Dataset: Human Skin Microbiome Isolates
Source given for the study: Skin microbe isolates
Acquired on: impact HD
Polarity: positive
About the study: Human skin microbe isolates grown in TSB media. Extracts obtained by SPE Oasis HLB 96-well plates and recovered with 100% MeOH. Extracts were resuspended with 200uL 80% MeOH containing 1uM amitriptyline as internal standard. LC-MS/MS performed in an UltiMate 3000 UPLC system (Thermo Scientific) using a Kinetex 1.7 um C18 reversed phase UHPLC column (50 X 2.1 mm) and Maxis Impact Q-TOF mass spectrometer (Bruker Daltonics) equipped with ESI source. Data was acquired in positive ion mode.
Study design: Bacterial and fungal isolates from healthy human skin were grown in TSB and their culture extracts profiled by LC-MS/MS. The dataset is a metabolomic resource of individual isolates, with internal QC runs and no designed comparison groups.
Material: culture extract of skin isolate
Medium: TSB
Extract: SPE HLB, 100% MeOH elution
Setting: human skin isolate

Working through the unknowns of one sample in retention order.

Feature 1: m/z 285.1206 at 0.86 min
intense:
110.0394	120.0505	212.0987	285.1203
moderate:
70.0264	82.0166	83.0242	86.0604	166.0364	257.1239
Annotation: Fragments with one fitting formula: 86.0604 C4H8NO+, 83.0242 C3H3N2O+.

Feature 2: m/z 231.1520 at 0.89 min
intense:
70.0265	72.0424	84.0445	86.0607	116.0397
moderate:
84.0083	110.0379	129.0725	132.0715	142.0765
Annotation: Fragments with one fitting formula: 84.0445 C4H6NO+.

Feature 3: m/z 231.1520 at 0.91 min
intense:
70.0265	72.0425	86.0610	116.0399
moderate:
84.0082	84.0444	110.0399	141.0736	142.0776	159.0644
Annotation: Fragments with one fitting formula: 84.0444 C4H6NO+.

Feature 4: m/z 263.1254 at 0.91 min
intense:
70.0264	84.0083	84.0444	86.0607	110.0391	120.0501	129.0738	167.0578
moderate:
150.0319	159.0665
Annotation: Fragments with one fitting formula: 159.0665 C8H7N4+, 84.0444 C4H6NO+, 84.0083 C3H2NO2+.

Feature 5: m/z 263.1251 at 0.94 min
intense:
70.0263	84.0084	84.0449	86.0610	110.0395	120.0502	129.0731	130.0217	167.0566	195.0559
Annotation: Fragments with one fitting formula: 167.0566 C6H7N4O2+, 84.0449 C4H6NO+, 84.0084 C3H2NO2+.

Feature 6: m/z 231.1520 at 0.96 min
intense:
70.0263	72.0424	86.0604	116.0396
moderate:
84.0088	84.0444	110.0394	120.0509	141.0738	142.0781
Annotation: Fragments with one fitting formula: 86.0604 C4H8NO+, 84.0444 C4H6NO+.

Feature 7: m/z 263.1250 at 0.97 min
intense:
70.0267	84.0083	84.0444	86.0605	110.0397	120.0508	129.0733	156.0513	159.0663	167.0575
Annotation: Fragments with one fitting formula: 159.0663 C8H7N4+, 86.0605 C4H8NO+, 84.0444 C4H6NO+, 84.0083 C3H2NO2+.

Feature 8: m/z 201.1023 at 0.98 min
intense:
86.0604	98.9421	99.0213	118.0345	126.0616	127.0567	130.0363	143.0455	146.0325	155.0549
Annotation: No annotation.
